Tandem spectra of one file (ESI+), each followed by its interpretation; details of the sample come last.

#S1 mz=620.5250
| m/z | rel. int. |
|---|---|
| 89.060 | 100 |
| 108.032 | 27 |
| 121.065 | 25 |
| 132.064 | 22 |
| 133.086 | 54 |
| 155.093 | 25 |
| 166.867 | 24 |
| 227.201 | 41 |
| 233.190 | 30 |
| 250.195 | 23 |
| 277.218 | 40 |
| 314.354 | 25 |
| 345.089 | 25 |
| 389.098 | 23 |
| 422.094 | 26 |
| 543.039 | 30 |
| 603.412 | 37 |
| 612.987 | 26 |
Fragments with one fitting formula: 155.093 C6H11N4O+, 121.065 C8H9O+, 89.060 C4H9O2+. Often a marker: 89.060 (polyethylene glycol unit); isomers are possible. Formula: undetermined. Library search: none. Eluted at 285 s. Energy setting: 35.

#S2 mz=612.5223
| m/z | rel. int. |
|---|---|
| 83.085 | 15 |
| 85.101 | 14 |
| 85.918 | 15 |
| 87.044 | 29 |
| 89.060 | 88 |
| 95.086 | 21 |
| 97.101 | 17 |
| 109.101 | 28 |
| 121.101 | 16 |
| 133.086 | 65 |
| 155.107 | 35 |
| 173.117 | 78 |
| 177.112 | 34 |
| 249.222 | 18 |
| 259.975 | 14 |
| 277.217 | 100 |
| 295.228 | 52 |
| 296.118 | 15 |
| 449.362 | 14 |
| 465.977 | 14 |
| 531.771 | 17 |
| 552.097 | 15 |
Likely formula C36H66O6 ([M+NH4]+, ion C36H70NO6+). This scan alone may not settle the call. Estimated probability 0.82. The spectrum may be mixed. Eluted at 285 s. Energy setting: 35.
Annotated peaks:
83.085: C6H11+
85.101: C6H13+
87.044: C4H7O2+
95.086: C7H11+
97.101: C7H13+
109.101: C8H13+
121.101: C9H13+
155.107: C9H15O2+
173.117: C9H17O3+
249.222: C17H29O+
277.217: C18H29O2+
295.228: C18H31O3+

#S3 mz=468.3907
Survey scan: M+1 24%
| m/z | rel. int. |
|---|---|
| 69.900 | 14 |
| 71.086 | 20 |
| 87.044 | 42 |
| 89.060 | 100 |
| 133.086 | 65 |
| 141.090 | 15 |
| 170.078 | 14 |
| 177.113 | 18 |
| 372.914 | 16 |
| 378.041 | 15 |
Ion formula probably C24H54NO7+. This scan alone may not settle the call. Estimated probability 0.70. Eluted at 285 s. Energy setting: 35.
Annotated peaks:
71.086: C5H11+
87.044: C4H7O2+
141.090: C8H13O2+
Structure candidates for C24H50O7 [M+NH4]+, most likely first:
Hexaethylene glycol monododecyl ether, CCCCCCCCCCCCOCCOCCOCCOCCOCCOCCO 0.25
CCCCCCCCCCCCCOCC(O)COCCOCCOCCOCCO 0.05
none of these 0.70

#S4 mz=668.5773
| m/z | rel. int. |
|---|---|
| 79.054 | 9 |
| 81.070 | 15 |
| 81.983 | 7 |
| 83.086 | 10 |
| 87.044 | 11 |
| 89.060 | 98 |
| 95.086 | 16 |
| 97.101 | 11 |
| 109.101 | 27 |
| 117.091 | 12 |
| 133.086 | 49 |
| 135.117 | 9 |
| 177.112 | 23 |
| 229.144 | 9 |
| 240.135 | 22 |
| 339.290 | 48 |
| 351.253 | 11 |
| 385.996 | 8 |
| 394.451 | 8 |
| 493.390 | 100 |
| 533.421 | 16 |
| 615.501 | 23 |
Fragments with one fitting formula: 135.117 C10H15+, 117.091 C6H13O2+, 109.101 C8H13+, 97.101 C7H13+, 95.086 C7H11+, 89.060 C4H9O2+, 87.044 C4H7O2+, 83.086 C6H11+, 81.070 C6H9+, 79.054 C6H7+. Often a marker: 89.060 (polyethylene glycol unit); isomers are possible. Formula: undetermined. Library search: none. Eluted at 285 s. Energy setting: 35.

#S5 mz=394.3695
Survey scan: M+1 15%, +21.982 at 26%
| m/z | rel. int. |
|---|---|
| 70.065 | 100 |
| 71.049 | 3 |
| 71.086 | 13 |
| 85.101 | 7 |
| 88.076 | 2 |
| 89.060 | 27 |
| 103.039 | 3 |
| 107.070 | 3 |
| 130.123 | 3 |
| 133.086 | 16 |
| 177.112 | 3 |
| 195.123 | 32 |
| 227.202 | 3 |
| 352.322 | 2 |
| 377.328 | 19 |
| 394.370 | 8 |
Fragments with one fitting formula: 89.060 C4H9O2+, 85.101 C6H13+, 71.086 C5H11+, 70.065 C4H8N+. Often a marker: 89.060 (polyethylene glycol unit), 70.065 (proline immonium); isomers are possible. Formula: undetermined. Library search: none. Eluted at 286 s. Energy setting: 35.

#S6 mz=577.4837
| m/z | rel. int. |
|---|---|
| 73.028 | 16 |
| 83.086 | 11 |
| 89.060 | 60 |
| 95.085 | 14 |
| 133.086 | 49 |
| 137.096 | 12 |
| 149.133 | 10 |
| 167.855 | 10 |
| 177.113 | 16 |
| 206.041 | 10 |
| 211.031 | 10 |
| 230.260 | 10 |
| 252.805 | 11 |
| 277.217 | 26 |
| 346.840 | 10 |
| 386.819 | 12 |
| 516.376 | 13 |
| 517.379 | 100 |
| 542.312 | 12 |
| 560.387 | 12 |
Composition C36H65O5+; not identified further. This scan alone may not settle the call. Estimated probability 0.96. The spectrum may be mixed. Eluted at 286 s. Energy setting: 35.
Annotated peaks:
73.028: C3H5O2+
83.086: C6H11+
95.085: C7H11+
137.096: C9H13O+
149.133: C11H17+
277.217: C18H29O2+

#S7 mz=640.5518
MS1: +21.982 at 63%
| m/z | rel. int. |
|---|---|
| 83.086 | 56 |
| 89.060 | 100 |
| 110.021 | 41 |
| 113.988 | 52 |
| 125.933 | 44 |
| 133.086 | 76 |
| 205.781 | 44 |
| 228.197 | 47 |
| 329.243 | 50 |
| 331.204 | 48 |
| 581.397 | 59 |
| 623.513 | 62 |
Ion formula probably C38H74NO6+. Eluted at 287 s. Energy setting: 35.

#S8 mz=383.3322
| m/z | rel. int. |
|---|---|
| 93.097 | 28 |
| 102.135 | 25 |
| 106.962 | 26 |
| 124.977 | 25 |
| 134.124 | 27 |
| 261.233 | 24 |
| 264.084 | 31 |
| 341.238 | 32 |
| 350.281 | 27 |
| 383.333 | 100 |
Composition C27H43O+; not identified further. This scan alone may not settle the call. Some main peaks are unassigned, so the spectrum may be mixed. Eluted at 287 s. Energy setting: 35.

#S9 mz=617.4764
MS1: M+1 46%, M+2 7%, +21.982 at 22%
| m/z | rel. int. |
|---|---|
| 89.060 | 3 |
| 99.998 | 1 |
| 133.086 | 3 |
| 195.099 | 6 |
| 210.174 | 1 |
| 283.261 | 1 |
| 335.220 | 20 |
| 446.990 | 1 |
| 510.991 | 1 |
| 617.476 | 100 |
Likely formula C36H66O6 ([M+Na]+, ion C36H66NaO6+). Another ion of the same compound would help confirm this. Estimated probability 0.83. Eluted at 287 s. Energy setting: 35.
Annotated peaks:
195.099: C9H16NaO3+
335.220: C18H32NaO4+
617.476: precursor

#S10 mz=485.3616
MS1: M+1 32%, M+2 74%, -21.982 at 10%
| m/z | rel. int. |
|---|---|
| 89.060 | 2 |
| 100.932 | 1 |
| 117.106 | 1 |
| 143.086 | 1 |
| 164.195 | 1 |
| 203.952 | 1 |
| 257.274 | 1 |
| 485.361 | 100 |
Ion formula probably C29H50NaO4+. Another ion of the same compound would help confirm this. Eluted at 287 s. Energy setting: 35.

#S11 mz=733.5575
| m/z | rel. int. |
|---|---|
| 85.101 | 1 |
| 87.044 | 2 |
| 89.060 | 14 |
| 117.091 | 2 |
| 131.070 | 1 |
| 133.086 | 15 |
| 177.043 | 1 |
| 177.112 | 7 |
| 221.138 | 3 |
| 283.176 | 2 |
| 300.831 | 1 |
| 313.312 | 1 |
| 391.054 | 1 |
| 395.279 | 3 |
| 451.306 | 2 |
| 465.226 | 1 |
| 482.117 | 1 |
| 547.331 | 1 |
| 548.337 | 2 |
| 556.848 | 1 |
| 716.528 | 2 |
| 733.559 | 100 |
Fragments with one fitting formula: 131.070 C6H11O3+, 117.091 C6H13O2+, 89.060 C4H9O2+, 87.044 C4H7O2+, 85.101 C6H13+. Often a marker: 89.060 (polyethylene glycol unit); isomers are possible. Formula: undetermined. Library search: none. The spectrum may be mixed. Eluted at 288 s. Energy setting: 35.

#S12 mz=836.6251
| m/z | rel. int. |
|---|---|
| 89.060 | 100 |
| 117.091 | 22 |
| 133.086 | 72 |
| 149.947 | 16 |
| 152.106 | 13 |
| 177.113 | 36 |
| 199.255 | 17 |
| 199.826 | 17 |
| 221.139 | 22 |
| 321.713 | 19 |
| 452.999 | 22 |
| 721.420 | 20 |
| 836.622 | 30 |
Fragments with one fitting formula: 117.091 C6H13O2+, 89.060 C4H9O2+. Often a marker: 89.060 (polyethylene glycol unit); isomers are possible. Formula: undetermined. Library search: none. Eluted at 289 s. Energy setting: 35.

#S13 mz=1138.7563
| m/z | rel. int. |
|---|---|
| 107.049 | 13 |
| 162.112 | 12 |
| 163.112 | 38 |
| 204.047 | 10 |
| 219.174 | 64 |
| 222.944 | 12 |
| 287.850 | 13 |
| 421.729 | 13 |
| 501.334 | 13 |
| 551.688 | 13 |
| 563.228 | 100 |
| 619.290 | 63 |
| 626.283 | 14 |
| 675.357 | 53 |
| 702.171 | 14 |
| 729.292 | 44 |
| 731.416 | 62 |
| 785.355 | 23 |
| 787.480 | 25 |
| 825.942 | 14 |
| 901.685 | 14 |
Fragments with one fitting formula: 163.112 C11H15O+, 162.112 C7H16NO3+, 107.049 C7H7O+. Formula: undetermined. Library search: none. Eluted at 289 s. Energy setting: 35.

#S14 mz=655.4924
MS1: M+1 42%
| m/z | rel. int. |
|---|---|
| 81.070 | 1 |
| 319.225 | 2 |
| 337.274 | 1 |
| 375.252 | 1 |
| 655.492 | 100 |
Likely formula C39H68O6 ([M+Na]+, ion C39H68NaO6+). Estimated probability 0.77. Eluted at 290 s. Energy setting: 35.
Annotated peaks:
81.070: C6H9+
319.225: C18H32NaO3+
337.274: C21H37O3+
655.492: precursor

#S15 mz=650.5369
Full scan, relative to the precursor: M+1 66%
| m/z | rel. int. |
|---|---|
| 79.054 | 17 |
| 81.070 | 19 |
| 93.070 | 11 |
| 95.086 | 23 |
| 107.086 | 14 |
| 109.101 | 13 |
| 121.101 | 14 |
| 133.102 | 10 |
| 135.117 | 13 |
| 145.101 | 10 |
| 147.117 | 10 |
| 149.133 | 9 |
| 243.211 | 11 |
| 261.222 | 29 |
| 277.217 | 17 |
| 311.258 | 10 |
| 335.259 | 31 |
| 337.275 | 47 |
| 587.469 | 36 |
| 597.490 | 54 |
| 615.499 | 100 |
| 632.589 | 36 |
Likely formula C39H68O6 ([M+NH4]+, ion C39H72NO6+). Likely class: Glycerolipids. Estimated probability 0.91. Eluted at 292 s. Energy setting: 35.
Annotated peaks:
79.054: C6H7+
81.070: C6H9+
93.070: C7H9+
95.086: C7H11+
107.086: C8H11+
109.101: C8H13+
121.101: C9H13+
135.117: C10H15+
145.101: C11H13+
147.117: C11H15+
149.133: C11H17+
243.211: C18H27+
261.222: C18H29O+
277.217: C18H29O2+
311.258: C19H35O3+
335.259: C21H35O3+
337.275: C21H37O3+
587.469: C37H63O5+ loss of C2H9NO
597.490: C39H65O4+ loss of 2 H2O + NH3
615.499: C39H67O5+ loss of H2O + NH3

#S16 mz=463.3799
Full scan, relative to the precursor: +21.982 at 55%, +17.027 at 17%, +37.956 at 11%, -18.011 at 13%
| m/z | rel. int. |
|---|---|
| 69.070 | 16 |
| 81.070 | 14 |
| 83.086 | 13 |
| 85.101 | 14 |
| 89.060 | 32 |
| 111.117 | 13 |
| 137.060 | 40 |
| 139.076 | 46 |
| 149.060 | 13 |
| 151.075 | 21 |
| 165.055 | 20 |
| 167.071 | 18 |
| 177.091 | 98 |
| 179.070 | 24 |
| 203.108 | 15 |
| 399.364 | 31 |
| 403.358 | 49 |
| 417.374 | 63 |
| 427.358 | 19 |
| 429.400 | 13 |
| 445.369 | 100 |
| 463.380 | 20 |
Likely formula C29H50O4 ([M+H]+, ion C29H51O4+). Estimated probability 0.84. Eluted at 294 s. Energy setting: 35.
Annotated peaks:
69.070: C5H9+
81.070: C6H9+
83.086: C6H11+
85.101: C6H13+
111.117: C8H15+
137.060: C8H9O2+
139.076: C8H11O2+
149.060: C9H9O2+
151.075: C9H11O2+
165.055: C9H9O3+
167.071: C9H11O3+
177.091: C11H13O2+
179.070: C10H11O3+
203.108: C13H15O2+
399.364: C28H47O+ loss of CH2O2 + H2O
403.358: C27H47O2+ loss of C2H4O2
417.374: C28H49O2+ loss of CH2O2
427.358: C29H47O2+ loss of 2 H2O
445.369: C29H49O3+ loss of H2O
463.380: precursor
Structure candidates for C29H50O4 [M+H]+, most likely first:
Alpha-Tocospiro A, CC(=O)C1(O)C(C)=C(C)C(=O)C12CCC(C)(CCCC(C)CCCC(C)CCCC(C)C)O2 0.06
CC(=O)C12OC(C)(CCCC(C)CCCC(C)CCCC(C)C)CCC1(O)C(=O)C(C)=C2C 0.05
CC1=C(C)C(=O)C2(CCC(C)(O)CCCC(C)CCCC(C)CCCC(C)C)OC2(C)C1=O 0.03
none of these 0.86

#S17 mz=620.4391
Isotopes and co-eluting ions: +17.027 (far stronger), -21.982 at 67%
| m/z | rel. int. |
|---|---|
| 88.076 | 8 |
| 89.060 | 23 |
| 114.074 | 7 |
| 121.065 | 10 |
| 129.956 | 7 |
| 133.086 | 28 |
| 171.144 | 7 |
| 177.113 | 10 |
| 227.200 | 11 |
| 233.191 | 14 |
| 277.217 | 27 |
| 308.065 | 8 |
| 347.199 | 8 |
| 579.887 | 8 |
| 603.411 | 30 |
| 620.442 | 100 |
Precursor loses NH3 to 603.411. Fragments with one fitting formula: 121.065 C8H9O+, 89.060 C4H9O2+, 88.076 C4H10NO+. Often a marker: 89.060 (polyethylene glycol unit); isomers are possible. Formula: undetermined. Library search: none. Eluted at 295 s. Energy setting: 35.

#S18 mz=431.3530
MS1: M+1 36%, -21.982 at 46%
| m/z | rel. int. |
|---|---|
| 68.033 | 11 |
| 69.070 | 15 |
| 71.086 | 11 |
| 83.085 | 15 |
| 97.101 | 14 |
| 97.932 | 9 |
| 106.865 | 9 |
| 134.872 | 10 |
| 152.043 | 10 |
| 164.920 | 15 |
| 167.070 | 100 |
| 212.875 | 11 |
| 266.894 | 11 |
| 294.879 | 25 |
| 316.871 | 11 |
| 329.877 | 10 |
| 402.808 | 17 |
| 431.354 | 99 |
Composition C28H47O3+; not identified further. This scan alone may not settle the call. Estimated probability 0.97. Eluted at 295 s. Energy setting: 35.
Annotated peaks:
69.070: C5H9+
71.086: C5H11+
83.085: C6H11+
97.101: C7H13+
167.070: C9H11O3+
431.354: precursor
Structure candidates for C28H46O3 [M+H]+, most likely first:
CC(=CCC1=C(O)C(C)=C(C)C(=O)C1=O)CCCC(C)CCCC(C)CCCC(C)C 0.11
CC1=C(C)C2=C(CCC(C)(CCCC(C)CCCC(C)CCCC(C)C)O2)C(=O)C1=O 0.05
COC1=C(CC=C(C)CCCC(C)CCCC(C)CCCC(C)C)C(=O)C(C)=CC1=O 0.03
Cc1c(O)cc2c(c1C=O)OC(C)(CCCC(C)CCCC(C)CCCC(C)C)CC2 0.03
COC1=CC(=O)C(C)=C(CC=C(C)CCCC(C)CCCC(C)CCCC(C)C)C1=O (in silico) 0.03
none of these 0.75

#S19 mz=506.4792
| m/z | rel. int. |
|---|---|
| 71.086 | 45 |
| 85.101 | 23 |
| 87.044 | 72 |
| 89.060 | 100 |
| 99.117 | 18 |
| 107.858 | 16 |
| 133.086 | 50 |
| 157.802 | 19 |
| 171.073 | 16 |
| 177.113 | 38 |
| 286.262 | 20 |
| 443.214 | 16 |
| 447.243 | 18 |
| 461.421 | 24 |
Ion formula probably C29H64NO5+. Estimated probability 0.62. The spectrum may be mixed. Eluted at 297 s. Energy setting: 35.
Annotated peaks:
71.086: C5H11+
85.101: C6H13+
87.044: C4H7O2+
99.117: C7H15+
461.421: C27H57O5+ loss of C2H7N
Structure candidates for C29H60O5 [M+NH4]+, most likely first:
1-[2-[2-[2-(2-pentoxyethoxy)ethoxy]ethoxy]ethoxy]hexadecane, CCCCCCCCCCCCCCCCOCCOCCOCCOCCOCCCCC 0.13
1-[2-[2-[2-(2-octoxyethoxy)ethoxy]ethoxy]ethoxy]tridecane, CCCCCCCCCCCCCOCCOCCOCCOCCOCCCCCCCC 0.07
none of these 0.80

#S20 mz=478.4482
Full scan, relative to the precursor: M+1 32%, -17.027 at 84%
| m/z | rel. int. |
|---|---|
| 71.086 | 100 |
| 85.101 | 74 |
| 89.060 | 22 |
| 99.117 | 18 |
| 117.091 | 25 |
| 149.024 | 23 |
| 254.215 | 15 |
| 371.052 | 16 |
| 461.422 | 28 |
Precursor loses NH3 to 461.422. Fragments with one fitting formula: 117.091 C6H13O2+, 99.117 C7H15+, 89.060 C4H9O2+, 85.101 C6H13+, 71.086 C5H11+. Often a marker: 89.060 (polyethylene glycol unit); isomers are possible. Formula: undetermined. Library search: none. Eluted at 297 s. Energy setting: 35.

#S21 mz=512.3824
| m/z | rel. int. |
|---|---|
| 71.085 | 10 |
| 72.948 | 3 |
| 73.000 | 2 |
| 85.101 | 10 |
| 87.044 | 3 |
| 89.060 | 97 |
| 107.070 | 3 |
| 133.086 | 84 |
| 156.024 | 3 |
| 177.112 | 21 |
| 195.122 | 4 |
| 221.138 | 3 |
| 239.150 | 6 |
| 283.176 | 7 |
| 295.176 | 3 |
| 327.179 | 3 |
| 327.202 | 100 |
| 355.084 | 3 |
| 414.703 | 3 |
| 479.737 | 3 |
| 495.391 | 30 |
Fragments with one fitting formula: 89.060 C4H9O2+, 85.101 C6H13+, 71.085 C5H11+. Often a marker: 89.060 (polyethylene glycol unit); isomers are possible. Formula: undetermined. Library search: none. Eluted at 301 s. Energy setting: 35.

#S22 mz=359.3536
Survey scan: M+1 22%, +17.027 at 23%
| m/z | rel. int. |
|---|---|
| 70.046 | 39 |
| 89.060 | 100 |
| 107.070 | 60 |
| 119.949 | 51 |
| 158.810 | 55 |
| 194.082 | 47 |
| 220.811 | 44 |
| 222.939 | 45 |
Ion formula probably C22H47O3+. This scan alone may not settle the call. Some main peaks are unassigned, so the spectrum may be mixed. Eluted at 302 s. Energy setting: 35.

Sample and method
Organism or sample type: Homo sapiens
Acquired on: Obitrap ID-X Tribrid
Study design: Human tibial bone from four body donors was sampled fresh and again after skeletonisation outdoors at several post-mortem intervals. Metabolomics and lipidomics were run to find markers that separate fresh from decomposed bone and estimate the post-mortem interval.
Clinical group: deceased body donor
Method: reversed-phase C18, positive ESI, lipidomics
Material: tibial bone
Decomposition stage: Fresh
Time: 2-10 days (fresh, pre-placement)
Title: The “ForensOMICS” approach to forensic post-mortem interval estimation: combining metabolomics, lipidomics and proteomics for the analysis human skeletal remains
